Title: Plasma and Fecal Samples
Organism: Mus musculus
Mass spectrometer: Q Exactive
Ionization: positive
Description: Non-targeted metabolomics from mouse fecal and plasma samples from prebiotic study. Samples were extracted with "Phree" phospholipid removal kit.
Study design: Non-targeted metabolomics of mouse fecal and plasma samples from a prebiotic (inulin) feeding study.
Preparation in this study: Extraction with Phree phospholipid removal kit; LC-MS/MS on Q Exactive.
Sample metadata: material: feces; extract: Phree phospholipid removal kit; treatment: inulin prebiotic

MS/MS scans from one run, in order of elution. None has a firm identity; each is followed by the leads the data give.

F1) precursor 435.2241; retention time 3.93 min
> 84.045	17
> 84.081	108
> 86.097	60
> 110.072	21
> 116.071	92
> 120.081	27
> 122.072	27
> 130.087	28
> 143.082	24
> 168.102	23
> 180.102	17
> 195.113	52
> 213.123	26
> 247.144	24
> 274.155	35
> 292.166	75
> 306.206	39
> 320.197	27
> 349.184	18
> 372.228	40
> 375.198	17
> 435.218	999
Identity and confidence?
Ranked ion formulas (unconfirmed): C21H31N4O6+ (93% of fragment height). If right, neutral C21H30N4O6, [M+H]+. If C21H31N4O6+: main product ions: 320.197 C17H26N3O3+, 306.206 C18H28NO3+, 292.166 C15H22N3O3+, 274.155 C15H20N3O2+, 247.144 C14H19N2O2+, 213.123 C10H17N2O3+, 195.113 C10H15N2O2+, 180.102 C10H14NO2+, 168.102 C9H14NO2+, 143.082 C6H11N2O2+, 130.087 C6H12NO2+, 122.072 C6H8N3+, 120.081 C8H10N+, 116.071 C5H10NO2+, 110.072 C5H8N3+, 86.097 C5H12N+, 84.081 C5H10N+, 84.045 C4H6NO+.

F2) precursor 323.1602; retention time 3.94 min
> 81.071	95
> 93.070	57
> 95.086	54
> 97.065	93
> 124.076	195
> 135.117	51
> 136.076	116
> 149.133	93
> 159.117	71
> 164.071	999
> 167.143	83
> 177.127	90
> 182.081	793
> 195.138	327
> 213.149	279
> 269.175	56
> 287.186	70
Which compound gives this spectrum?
Ion formula probably C16H23N2O5+. A better scan would help confirm this.
Assigned peaks: m/z 81.071 C6H9+ | m/z 93.070 C7H9+ | m/z 95.086 C7H11+ | m/z 97.065 C6H9O+ | m/z 124.076 C7H10NO+ | m/z 135.117 C10H15+ | m/z 136.076 C8H10NO+ | m/z 149.133 C11H17+ | m/z 159.117 C12H15+ | m/z 164.071 C9H10NO2+ | m/z 167.143 C11H19O+ | m/z 177.127 C12H17O+ | m/z 182.081 C9H12NO3+ | m/z 195.138 C12H19O2+ | m/z 213.149 C12H21O3+

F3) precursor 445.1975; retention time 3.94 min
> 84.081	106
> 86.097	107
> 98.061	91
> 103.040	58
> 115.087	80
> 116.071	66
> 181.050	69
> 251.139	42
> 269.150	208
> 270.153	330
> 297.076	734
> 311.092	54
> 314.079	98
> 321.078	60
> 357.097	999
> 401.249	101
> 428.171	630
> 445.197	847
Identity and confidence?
Precursor loses NH3 to 428.171. Fragments with one fitting formula: 116.071 C5H10NO2+, 115.087 C5H11N2O+, 103.040 C4H7O3+, 98.061 C5H8NO+, 86.097 C5H12N+, 84.081 C5H10N+.

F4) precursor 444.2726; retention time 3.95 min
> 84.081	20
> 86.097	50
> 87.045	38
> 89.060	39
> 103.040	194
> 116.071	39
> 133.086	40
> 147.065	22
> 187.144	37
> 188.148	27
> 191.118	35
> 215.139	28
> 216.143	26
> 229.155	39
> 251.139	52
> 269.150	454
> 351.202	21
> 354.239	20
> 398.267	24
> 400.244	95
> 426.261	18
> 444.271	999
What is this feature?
Ranked ion formulas (unconfirmed): C21H38N3O7+ (93% of fragment height). Fragments with one fitting formula: 133.086 C6H13O3+, 116.071 C5H10NO2+, 103.040 C4H7O3+, 89.060 C4H9O2+, 87.045 C4H7O2+, 86.097 C5H12N+.

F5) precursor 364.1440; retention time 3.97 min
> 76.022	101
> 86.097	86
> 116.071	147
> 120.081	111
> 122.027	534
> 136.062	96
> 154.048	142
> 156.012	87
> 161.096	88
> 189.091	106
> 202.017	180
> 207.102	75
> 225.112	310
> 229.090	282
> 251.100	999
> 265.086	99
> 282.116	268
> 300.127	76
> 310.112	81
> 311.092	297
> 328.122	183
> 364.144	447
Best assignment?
Likely formula C15H25NO7S ([M+H]+, ion C15H26NO7S+). A better scan would help confirm this.
Assigned peaks: m/z 76.022 C2H6NS+ | m/z 86.097 C5H12N+ | m/z 116.071 C5H10NO2+ | m/z 120.081 C8H10N+ | m/z 122.027 C3H8NO2S+ | m/z 156.012 C6H6NO2S+ | m/z 161.096 C11H13O+ | m/z 189.091 C12H13O2+ | m/z 202.017 C7H8NO4S+ | m/z 207.102 C12H15O3+ | m/z 225.112 C12H17O4+ | m/z 229.090 C11H17O3S+ | m/z 282.116 C14H20NO3S+ (loss of CH6O4) | m/z 300.127 C14H22NO4S+ (loss of CH2O2 + H2O) | m/z 310.112 C15H20NO4S+ (loss of 3 H2O) | m/z 328.122 C15H22NO5S+ (loss of 2 H2O) | m/z 364.144 precursor

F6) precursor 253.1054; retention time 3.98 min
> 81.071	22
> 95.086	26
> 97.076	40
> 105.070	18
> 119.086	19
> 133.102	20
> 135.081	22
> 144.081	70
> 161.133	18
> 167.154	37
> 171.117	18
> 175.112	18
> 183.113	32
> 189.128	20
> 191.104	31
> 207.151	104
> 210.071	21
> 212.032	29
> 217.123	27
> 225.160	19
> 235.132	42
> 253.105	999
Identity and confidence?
Fragments with one fitting formula: 144.081 C10H10N+, 135.081 C9H11O+, 97.076 C5H9N2+, 95.086 C7H11+, 81.071 C6H9+.

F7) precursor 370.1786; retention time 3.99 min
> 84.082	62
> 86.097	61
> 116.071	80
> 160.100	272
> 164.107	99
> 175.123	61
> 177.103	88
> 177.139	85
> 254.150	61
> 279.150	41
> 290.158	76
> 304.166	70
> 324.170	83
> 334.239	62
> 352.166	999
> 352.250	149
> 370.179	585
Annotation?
Likely formula C20H23N3O4 ([M+H]+, ion C20H24N3O4+).
Assigned peaks: m/z 84.082 C5H10N+ | m/z 86.097 C5H12N+ | m/z 116.071 C5H10NO2+ | m/z 160.100 C10H12N2+• | m/z 164.107 C10H14NO+ | m/z 175.123 C11H15N2+ | m/z 177.103 C10H13N2O+ | m/z 177.139 C11H17N2+ | m/z 254.150 C12H20N3O3+ | m/z 279.150 C18H19N2O+ (loss of C2H5NO3) | m/z 304.166 C16H22N3O3+ (loss of C4H2O) | m/z 324.170 C19H22N3O2+ (loss of CH2O2) | m/z 352.166 C20H22N3O3+ (loss of H2O) | m/z 370.179 precursor

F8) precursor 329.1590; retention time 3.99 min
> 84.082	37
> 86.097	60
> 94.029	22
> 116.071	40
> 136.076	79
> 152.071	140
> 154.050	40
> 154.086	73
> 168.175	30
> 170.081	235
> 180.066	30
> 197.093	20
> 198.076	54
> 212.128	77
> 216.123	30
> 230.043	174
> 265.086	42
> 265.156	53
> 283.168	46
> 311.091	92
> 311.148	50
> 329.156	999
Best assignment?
Precursor loses H2O to 311.148. Fragments with one fitting formula: 154.086 C8H12NO2+, 154.050 C7H8NO3+, 152.071 C8H10NO2+, 136.076 C8H10NO+, 116.071 C5H10NO2+, 94.029 C5H4NO+, 86.097 C5H12N+, 84.082 C5H10N+.
